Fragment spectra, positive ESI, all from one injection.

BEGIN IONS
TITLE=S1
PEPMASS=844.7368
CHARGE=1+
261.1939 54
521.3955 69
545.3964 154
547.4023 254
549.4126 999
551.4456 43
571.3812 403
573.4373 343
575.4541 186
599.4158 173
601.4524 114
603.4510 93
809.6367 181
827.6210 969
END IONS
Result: Ion formula probably C53H98NO6+. Some main peaks are unassigned, so the spectrum may be mixed. Elutes at 26.9 min.

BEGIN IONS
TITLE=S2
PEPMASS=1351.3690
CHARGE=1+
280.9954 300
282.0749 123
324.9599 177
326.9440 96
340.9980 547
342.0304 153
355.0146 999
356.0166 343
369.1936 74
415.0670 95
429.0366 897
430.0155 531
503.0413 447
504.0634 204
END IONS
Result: Reads as siloxane background ion. This scan alone may not settle the call. Confidence 0.93. Elutes at 26.3 min.

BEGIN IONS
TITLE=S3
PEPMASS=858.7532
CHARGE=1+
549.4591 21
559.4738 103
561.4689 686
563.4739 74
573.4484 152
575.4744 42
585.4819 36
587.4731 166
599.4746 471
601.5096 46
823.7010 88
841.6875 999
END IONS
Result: The ion is C54H100NO6+. Some main peaks are unassigned, so the spectrum may be mixed. Elutes at 26.9 min.

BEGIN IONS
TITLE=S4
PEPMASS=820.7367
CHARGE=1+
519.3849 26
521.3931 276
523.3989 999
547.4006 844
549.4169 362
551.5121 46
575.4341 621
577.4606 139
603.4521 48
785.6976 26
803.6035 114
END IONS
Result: Ion formula probably C51H98NO6+. This scan alone may not settle the call. Some main peaks are unassigned, so the spectrum may be mixed. Elutes at 27.2 min.

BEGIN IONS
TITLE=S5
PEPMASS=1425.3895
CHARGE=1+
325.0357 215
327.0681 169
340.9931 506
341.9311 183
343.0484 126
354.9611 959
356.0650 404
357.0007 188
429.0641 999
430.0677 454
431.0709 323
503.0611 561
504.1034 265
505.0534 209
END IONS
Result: Reads as siloxane background ion. This scan alone may not settle the call. Confidence 0.93. Elutes at 26.6 min.

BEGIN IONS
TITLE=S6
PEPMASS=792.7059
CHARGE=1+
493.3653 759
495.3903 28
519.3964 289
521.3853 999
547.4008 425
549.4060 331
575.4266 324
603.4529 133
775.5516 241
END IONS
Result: The ion is C49H94NO6+. This scan alone may not settle the call. Some main peaks are unassigned, so the spectrum may be mixed. Elutes at 26.5 min.

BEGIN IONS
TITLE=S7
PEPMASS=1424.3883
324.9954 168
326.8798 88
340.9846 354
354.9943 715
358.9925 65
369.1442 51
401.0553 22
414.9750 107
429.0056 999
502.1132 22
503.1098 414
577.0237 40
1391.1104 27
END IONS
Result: Reads as siloxane background ion. This scan alone may not settle the call. Confidence 0.93. Elutes at 26.6 min.

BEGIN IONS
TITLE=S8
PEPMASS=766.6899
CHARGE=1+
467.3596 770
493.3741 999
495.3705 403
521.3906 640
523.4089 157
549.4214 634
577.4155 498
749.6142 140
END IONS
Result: Ion formula probably C47H92NO6+. This scan alone may not settle the call. Some main peaks are unassigned, so the spectrum may be mixed. Elutes at 26.5 min.

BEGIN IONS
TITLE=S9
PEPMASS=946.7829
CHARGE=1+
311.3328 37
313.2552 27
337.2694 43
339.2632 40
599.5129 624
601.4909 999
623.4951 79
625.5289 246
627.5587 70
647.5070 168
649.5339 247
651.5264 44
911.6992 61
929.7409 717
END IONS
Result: Ion formula probably C61H104NO6+. Elutes at 26.8 min.

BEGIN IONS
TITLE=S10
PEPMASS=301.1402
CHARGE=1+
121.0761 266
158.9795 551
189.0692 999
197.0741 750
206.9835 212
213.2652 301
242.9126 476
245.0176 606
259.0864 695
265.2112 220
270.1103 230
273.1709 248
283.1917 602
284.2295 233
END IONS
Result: Ion formula probably C16H22NaO4+. Elutes at 26.1 min.

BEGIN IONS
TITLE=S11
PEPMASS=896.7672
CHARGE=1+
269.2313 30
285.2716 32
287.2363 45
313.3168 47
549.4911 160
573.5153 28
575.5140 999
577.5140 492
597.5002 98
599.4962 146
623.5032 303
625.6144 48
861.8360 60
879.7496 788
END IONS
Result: The ion is C57H102NO6+. Elutes at 27.1 min.

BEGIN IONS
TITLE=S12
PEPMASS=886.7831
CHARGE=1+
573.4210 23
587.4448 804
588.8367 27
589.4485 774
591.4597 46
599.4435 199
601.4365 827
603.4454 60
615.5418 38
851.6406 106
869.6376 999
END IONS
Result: Ion formula probably C56H104NO6+. This scan alone may not settle the call. Some main peaks are unassigned, so the spectrum may be mixed. Elutes at 27.4 min.

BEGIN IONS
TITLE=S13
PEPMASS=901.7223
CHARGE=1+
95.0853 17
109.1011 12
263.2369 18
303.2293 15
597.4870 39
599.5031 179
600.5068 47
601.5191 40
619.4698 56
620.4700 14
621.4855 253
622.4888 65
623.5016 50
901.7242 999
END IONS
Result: Ion formula probably C57H98NaO6+. Elutes at 26.8 min.
Annotated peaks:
901.7242: C57H98NaO6+ precursor
601.5191: C39H69O4+
599.5031: C39H67O4+
303.2293: C18H32NaO2+
263.2369: C18H31O+
109.1011: C8H13+
95.0853: C7H11+

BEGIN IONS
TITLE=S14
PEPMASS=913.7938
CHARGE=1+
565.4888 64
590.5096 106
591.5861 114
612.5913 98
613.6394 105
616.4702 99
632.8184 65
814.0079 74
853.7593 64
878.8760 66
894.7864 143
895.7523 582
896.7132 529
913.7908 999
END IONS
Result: The ion is C57H105N2O6+. Another ion of the same compound would help confirm this. Elutes at 27.2 min.

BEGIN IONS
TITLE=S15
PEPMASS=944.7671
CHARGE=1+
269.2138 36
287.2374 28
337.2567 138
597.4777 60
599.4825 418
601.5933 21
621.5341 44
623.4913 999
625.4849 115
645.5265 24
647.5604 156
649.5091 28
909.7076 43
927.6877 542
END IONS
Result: Ion formula probably C61H102NO6+. Class: Glycerolipids. Confidence 0.88. Elutes at 26.4 min.
Annotated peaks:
647.5604: C41H75O5+
625.4849: C43H63NO2+•
623.4913: C40H65NO4+•
599.4825: C42H63O2+

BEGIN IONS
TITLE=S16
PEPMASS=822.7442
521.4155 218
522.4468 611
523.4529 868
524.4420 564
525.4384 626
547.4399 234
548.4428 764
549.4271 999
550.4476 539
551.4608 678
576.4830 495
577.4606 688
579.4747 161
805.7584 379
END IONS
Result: Ion formula probably C51H98NO6+. The selected precursor is its M+2 isotope peak. Elutes at 27.1 min.

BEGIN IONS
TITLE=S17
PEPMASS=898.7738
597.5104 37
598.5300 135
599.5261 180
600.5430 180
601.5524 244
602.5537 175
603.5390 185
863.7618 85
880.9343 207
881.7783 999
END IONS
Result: The ion is C57H102NO6+. The selected precursor is its M+2 isotope peak. Elutes at 26.9 min.

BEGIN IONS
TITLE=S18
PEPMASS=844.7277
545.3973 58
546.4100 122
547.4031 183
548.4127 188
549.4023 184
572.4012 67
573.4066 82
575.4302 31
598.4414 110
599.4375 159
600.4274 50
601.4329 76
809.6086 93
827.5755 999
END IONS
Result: The ion is C53H96NO6+. The selected precursor is its M+2 isotope peak. Elutes at 26.3 min.

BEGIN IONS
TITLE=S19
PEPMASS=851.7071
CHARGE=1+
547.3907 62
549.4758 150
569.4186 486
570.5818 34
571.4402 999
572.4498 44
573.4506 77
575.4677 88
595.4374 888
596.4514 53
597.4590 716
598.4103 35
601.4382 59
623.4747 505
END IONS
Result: Ion formula probably C53H96NaO6+. This scan alone may not settle the call. Elutes at 27.1 min.

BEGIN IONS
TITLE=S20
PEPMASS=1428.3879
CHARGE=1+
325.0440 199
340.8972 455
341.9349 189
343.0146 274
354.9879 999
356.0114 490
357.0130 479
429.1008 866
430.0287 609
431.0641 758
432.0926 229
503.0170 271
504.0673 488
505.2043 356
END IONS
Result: Reads as siloxane background ion. This scan alone may not settle the call. Confidence 0.93. Elutes at 26.6 min.

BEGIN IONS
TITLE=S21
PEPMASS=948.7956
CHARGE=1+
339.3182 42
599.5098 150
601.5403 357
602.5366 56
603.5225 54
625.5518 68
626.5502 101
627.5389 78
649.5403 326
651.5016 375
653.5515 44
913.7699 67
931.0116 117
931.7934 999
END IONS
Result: The ion is C61H106NO6+. This scan alone may not settle the call. Elutes at 27.0 min.

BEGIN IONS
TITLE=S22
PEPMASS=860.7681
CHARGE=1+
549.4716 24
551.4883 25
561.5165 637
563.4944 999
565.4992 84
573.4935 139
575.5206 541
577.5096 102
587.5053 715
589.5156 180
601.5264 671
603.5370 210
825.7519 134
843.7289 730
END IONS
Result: The ion is C54H102NO6+. Elutes at 27.5 min.

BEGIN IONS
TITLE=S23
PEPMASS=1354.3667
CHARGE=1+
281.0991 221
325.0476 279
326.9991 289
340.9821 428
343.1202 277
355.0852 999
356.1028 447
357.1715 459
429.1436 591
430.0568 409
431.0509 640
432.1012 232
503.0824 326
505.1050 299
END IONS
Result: Reads as siloxane background ion. This scan alone may not settle the call. Confidence 0.93. Elutes at 26.3 min.

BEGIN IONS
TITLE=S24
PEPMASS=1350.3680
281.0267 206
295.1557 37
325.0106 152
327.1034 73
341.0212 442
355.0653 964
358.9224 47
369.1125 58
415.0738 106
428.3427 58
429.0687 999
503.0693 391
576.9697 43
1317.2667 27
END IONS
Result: Reads as siloxane background ion. This scan alone may not settle the call. Confidence 0.93. Elutes at 26.3 min.

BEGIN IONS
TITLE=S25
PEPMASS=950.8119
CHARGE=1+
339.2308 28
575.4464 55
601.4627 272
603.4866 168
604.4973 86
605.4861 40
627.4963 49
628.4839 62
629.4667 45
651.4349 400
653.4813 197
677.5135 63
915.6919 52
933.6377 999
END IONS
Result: Ion formula probably C61H108NO6+. This scan alone may not settle the call. Some main peaks are unassigned, so the spectrum may be mixed. Elutes at 27.4 min.

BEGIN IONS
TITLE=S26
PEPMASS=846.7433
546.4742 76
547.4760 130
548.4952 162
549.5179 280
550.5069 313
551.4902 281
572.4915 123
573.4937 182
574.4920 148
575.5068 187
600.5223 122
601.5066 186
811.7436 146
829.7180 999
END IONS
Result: The ion is C53H98NO6+. The selected precursor is its M+2 isotope peak. Confidence 0.96. Elutes at 26.8 min.

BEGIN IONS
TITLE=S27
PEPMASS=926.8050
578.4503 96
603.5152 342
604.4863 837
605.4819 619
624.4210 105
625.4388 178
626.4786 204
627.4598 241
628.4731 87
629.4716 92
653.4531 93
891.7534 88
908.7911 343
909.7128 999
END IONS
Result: Ion formula probably C59H106NO6+. The selected precursor is its M+2 isotope peak. Elutes at 27.6 min.

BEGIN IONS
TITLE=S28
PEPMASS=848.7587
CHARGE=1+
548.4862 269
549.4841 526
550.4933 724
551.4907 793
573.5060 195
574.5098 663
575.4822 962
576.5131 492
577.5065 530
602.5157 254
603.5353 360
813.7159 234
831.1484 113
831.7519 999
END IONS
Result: The ion is C53H100NO6+. The selected precursor is its M+2 isotope peak. Elutes at 27.2 min.

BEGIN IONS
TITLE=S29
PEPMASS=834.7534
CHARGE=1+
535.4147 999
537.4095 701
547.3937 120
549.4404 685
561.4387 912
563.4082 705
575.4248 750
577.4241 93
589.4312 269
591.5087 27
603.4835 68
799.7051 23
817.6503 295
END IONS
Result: Ion formula probably C52H100NO6+. Some main peaks are unassigned, so the spectrum may be mixed. Elutes at 27.3 min.

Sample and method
Acquired on: LTQ Velos ETD
Method: LC-MS/MS lipidomics positive mode
Run type: pooled QC
Title: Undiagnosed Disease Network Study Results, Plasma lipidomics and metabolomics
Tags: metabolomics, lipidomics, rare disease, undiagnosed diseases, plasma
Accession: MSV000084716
